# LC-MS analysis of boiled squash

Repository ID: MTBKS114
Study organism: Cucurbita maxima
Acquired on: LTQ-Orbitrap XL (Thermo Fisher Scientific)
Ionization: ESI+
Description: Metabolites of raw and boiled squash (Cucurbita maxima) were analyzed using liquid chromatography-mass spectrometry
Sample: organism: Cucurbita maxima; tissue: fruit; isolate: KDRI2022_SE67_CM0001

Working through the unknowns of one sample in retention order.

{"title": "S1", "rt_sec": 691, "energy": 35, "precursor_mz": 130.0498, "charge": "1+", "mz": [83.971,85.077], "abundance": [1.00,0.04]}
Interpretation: Tentative composition C5H8NO3+. A better scan would help confirm this. Much of the strong signal is not assigned to this ion.

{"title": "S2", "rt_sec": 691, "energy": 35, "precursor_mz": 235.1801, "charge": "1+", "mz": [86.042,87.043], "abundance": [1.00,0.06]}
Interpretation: Tentative composition C14H23N2O+. Much of the strong signal is not assigned to this ion.

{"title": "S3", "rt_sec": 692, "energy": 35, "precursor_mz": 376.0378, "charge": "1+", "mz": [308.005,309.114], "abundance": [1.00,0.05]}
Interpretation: Likely Prochloraz, CCCN(CCOc1c(Cl)cc(Cl)cc1Cl)C(=O)n1ccnc1 (C15H16Cl3N3O2, [M+H]+). Much of the strong signal is not assigned to this ion.

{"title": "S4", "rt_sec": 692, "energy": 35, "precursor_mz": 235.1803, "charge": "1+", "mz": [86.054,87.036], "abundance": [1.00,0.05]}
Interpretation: Tentative composition C14H23N2O+. Much of the strong signal is not assigned to this ion.

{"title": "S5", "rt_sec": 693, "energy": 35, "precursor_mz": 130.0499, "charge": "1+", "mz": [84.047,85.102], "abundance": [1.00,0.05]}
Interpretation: Tentative composition C5H8NO3+.

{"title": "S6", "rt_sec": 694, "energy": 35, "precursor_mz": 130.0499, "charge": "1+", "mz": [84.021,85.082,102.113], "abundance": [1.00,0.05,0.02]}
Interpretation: Tentative composition C5H8NO3+. Estimated probability 0.90.

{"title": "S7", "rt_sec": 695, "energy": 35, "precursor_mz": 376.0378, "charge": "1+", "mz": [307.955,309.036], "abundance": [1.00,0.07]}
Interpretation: Tentative composition C15H17Cl3N3O2+. A better scan would help confirm this. Much of the strong signal is not assigned to this ion.

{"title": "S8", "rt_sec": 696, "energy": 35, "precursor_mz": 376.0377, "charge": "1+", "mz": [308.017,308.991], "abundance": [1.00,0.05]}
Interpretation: Tentative composition C15H17Cl3N3O2+. A better scan would help confirm this. Much of the strong signal is not assigned to this ion.

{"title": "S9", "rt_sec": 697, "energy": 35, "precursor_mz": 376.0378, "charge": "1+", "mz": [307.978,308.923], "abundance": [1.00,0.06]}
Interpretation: Tentative composition C15H17Cl3N3O2+. A better scan would help confirm this.

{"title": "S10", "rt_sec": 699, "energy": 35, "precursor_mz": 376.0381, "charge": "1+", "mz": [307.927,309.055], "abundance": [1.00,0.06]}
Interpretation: Tentative composition C15H17Cl3N3O2+. A better scan would help confirm this. Much of the strong signal is not assigned to this ion.

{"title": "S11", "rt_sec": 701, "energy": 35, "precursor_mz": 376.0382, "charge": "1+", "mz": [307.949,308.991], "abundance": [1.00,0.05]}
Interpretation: Tentative composition C15H17Cl3N3O2+. A better scan would help confirm this. Much of the strong signal is not assigned to this ion.

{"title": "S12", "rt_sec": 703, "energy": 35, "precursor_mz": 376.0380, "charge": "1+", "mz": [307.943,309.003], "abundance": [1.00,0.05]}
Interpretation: Tentative composition C15H17Cl3N3O2+. A better scan would help confirm this. Much of the strong signal is not assigned to this ion.

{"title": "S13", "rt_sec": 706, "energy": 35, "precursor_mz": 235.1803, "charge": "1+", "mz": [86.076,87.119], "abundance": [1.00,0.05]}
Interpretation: Tentative composition C14H23N2O+. Much of the strong signal is not assigned to this ion.

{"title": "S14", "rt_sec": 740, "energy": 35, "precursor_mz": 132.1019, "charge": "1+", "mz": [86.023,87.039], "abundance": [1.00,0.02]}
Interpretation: Tentative composition C6H14NO2+. A better scan would help confirm this. Much of the strong signal is not assigned to this ion.

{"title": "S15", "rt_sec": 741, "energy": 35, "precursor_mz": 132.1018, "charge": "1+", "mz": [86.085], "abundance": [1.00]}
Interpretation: The ion is C6H14NO2+. Much of the strong signal is not assigned to this ion.

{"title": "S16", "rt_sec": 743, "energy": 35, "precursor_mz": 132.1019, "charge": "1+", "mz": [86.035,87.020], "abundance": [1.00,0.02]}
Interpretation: The ion is C6H14NO2+. A better scan would help confirm this. Much of the strong signal is not assigned to this ion.

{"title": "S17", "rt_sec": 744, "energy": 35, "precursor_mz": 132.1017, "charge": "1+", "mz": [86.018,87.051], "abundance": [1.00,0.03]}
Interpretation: Tentative composition C6H14NO2+. Much of the strong signal is not assigned to this ion.

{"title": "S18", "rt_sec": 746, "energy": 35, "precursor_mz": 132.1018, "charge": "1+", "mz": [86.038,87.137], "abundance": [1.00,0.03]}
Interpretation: The ion is C6H14NO2+. A better scan would help confirm this. Much of the strong signal is not assigned to this ion.

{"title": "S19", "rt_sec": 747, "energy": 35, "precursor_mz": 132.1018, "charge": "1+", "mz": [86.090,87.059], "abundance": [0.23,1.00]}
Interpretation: Tentative composition C6H14NO2+. Much of the strong signal is not assigned to this ion.

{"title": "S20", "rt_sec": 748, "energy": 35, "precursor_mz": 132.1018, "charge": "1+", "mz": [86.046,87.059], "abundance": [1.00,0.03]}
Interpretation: The ion is C6H14NO2+. Much of the strong signal is not assigned to this ion.

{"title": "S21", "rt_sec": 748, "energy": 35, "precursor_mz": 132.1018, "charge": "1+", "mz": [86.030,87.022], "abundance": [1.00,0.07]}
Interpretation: The ion is C6H14NO2+. A better scan would help confirm this. Much of the strong signal is not assigned to this ion.

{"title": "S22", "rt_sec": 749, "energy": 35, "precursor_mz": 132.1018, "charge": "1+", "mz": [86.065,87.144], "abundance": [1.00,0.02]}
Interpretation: The ion is C6H14NO2+. A better scan would help confirm this. Much of the strong signal is not assigned to this ion.

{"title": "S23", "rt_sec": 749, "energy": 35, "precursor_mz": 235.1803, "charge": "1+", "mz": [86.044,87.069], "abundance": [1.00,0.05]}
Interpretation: Tentative composition C14H23N2O+. Much of the strong signal is not assigned to this ion.

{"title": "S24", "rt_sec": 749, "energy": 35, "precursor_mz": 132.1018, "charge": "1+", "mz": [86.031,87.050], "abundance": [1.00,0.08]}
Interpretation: Tentative composition C6H14NO2+. A better scan would help confirm this. Much of the strong signal is not assigned to this ion.

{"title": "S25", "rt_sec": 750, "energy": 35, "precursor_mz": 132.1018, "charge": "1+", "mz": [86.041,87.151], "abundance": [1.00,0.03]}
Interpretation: The ion is C6H14NO2+. A better scan would help confirm this. Much of the strong signal is not assigned to this ion.

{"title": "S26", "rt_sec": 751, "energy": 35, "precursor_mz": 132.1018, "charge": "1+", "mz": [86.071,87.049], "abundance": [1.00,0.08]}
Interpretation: The ion is C6H14NO2+. A better scan would help confirm this. Estimated probability 0.97.

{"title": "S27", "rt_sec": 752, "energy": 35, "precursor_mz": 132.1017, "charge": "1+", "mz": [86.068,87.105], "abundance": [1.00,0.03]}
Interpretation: The ion is C6H14NO2+. A better scan would help confirm this. Much of the strong signal is not assigned to this ion.

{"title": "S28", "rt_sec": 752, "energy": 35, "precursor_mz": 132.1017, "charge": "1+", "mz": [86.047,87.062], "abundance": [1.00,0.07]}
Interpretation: The ion is C6H14NO2+. Much of the strong signal is not assigned to this ion.

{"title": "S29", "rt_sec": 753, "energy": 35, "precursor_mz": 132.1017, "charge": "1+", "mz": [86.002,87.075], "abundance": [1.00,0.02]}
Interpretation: The ion is C6H14NO2+. A better scan would help confirm this. Much of the strong signal is not assigned to this ion.
